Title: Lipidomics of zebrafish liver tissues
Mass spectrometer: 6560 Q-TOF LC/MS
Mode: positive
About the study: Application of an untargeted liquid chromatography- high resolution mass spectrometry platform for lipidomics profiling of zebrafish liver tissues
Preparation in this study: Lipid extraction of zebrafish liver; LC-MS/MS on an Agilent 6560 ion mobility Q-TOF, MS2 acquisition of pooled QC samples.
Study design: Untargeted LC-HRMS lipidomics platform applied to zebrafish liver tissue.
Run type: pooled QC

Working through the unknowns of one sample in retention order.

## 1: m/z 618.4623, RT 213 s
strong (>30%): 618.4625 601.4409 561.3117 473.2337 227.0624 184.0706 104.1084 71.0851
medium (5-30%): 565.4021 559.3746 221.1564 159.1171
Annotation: By mass alone: 159.1171 C12H15+, 71.0851 C5H11+. No confident formula. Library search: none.

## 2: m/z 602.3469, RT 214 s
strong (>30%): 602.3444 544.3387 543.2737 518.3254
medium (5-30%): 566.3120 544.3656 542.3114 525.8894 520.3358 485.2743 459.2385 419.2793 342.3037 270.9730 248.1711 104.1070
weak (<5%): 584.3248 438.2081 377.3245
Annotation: Ion formula probably C28H54NNaO9P+. This scan alone may not settle the call.
Peaks:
  602.3444 C28H54NNaO9P+ precursor
  518.3254 C26H49NO7P+ (C2H5NaO2 lost)
  419.2793 C25H39O5+
  377.3245 C21H45O5+
  104.1070 C5H14NO+

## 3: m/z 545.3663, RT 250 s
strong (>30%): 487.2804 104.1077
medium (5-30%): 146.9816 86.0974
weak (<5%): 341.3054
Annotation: By mass alone: 104.1077 C5H14NO+, 86.0974 C5H12N+. Possible markers: 104.1077 (choline). No confident formula. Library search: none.

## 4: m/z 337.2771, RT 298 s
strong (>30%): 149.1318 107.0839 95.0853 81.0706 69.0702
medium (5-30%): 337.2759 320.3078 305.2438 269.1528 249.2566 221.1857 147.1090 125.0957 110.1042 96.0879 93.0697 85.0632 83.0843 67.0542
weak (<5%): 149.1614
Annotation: Composition C21H37O3+; not identified further.
Peaks:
  337.2759 C21H37O3+ precursor
  249.2566 C18H33+ (C3H4O3 lost)
  149.1318 C11H17+
  125.0957 C8H13O+
  95.0853 C7H11+
  93.0697 C7H9+
  83.0843 C6H11+
  81.0706 C6H9+
  69.0702 C5H9+
  67.0542 C5H7+

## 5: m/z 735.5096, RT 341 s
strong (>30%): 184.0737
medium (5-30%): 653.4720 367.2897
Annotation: Tentatively the lipid SM 36:7;O3 (C41H71N2O7P, [M+H]+).
Peaks:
  184.0737 C5H15NO4P+

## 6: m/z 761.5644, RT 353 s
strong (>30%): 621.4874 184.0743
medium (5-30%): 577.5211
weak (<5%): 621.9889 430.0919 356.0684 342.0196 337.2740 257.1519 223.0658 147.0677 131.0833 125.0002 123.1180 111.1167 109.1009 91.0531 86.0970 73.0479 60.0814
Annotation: Likely formula C44H77N2O6P ([M+H]+, ion C44H78N2O6P+).
Peaks:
  125.0002 C2H6O4P+
  86.0970 C5H12N+
  60.0814 C3H10N+

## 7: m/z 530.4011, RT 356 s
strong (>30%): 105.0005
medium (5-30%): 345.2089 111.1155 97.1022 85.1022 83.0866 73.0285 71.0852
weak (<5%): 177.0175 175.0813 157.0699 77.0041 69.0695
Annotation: By mass alone: 73.0285 C3H5O2+, 71.0852 C5H11+. No confident formula. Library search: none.

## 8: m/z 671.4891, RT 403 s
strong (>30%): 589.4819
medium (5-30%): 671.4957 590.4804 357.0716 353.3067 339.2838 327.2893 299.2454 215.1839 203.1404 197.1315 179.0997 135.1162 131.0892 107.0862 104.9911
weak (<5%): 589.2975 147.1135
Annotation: By mass alone: 135.1162 C10H15+, 107.0862 C8H11+. No confident formula. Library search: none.

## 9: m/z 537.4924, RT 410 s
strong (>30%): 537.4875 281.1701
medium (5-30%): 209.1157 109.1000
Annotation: Ion formula probably C34H65O4+. This scan alone may not settle the call.
Peaks:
  537.4875 C34H65O4+ precursor
  209.1157 C12H17O3+
  109.1000 C8H13+

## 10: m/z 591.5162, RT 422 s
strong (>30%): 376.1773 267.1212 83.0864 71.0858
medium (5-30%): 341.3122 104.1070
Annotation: By mass alone: 104.1070 C5H14NO+, 83.0864 C6H11+, 71.0858 C5H11+. Possible markers: 104.1070 (choline). No confident formula. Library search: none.

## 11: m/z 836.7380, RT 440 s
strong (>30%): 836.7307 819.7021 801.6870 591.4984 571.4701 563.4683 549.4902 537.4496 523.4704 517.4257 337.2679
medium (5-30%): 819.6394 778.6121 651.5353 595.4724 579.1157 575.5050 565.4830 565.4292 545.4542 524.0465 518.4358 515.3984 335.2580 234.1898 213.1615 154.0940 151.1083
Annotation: Ion formula probably C51H98NO7+.

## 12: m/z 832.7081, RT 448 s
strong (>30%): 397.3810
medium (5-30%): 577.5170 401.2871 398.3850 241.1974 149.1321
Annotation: [M+NH4]+ of C51H90O7; a weak lead is Sitoindoside I, CCCCCCCCCCCCCCCC(=O)OCC1OC(OC2CCC3(C)C(=CCC4C3CCC3(C)C(C(C)CCC(CC)C(C)C)CCC43)C2)C(O)C(O)C1O or something close to it. Likely class: Steroids and steroid derivatives.
Possible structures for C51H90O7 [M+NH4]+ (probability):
  Sitoindoside I, CCCCCCCCCCCCCCCC(=O)OCC1OC(OC2CCC3(C)C(=CCC4C3CCC3(C)C(C(C)CCC(CC)C(C)C)CCC43)C2)C(O)C(O)C1O (0.51)
  CCCCCCCCCCCCCCCC(=O)OCC1OC(O)C(O)C(OC2CCC3(C)C(=CCC4C3CCC3(C)C(C(C)CCC(CC)C(C)C)CCC43)C2)C1O (0.04)
  other (0.45)
Peaks:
  577.5170 C37H69O4+
  401.2871 C22H41O6+
  397.3810 C29H49+
  149.1321 C11H17+

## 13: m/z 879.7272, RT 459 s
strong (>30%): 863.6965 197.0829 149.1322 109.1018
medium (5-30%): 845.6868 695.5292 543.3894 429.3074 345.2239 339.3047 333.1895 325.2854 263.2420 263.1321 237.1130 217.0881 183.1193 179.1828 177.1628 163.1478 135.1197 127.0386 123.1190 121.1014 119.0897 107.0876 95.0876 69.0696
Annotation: By mass alone: 163.1478 C12H19+, 149.1322 C11H17+, 121.1014 C9H13+, 109.1018 C8H13+, 69.0696 C5H9+. No confident formula. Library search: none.

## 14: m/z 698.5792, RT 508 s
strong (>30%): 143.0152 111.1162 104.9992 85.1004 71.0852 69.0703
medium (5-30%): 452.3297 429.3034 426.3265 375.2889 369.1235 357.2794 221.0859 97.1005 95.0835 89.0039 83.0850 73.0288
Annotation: By mass alone: 111.1162 C8H15+, 97.1005 C7H13+, 85.1004 C6H13+, 83.0850 C6H11+, 73.0288 C3H5O2+, 71.0852 C5H11+, 69.0703 C5H9+. No confident formula. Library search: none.

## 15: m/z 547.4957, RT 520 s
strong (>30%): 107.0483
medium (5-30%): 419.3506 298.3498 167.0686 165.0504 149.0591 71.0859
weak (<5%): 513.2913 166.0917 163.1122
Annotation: By mass alone: 71.0859 C5H11+. Tentative formulas, best first: C32H67O6+ (57% of fragment height). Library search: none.

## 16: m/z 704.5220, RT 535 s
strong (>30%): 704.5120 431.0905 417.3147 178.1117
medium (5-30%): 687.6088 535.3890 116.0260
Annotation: Ion formula probably C34H74NO13+. This scan alone may not settle the call.

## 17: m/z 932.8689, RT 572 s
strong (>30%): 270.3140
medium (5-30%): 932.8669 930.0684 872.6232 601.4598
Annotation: Ion formula probably C59H114NO6+.
Peaks:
  932.8669 C59H114NO6+ precursor
  270.3140 C18H40N+

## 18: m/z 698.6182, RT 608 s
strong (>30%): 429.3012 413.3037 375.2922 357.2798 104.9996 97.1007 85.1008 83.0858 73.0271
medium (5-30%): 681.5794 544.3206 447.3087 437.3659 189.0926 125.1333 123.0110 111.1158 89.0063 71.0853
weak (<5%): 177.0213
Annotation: By mass alone: 125.1333 C9H17+, 111.1158 C8H15+, 97.1007 C7H13+, 85.1008 C6H13+, 83.0858 C6H11+, 71.0853 C5H11+. No confident formula. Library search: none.

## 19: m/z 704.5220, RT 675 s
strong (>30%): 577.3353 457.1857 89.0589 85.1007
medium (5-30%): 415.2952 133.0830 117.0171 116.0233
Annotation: Likely formula C34H70O13 ([M+NH4]+, ion C34H74NO13+).
Possible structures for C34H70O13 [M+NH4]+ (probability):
  CCCCCCCCCCOCCOCCOCCOCCOCCOCCOCCOCCOCCOCCOCCOCCO (0.11)
  CCCCCCOCCOCCOCCOCCOCCOCCOCCOCCOCCOCCOCCOCCOCCCC (0.04)
  CC(C)CCOCCOCCOCCOCCOCCOCCOCCOCCOCCOCCOCCOCCOCCC(C)C (0.04)
  other (0.81)
Peaks:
  117.0171 C4H5O4+
  89.0589 C4H9O2+
  85.1007 C6H13+
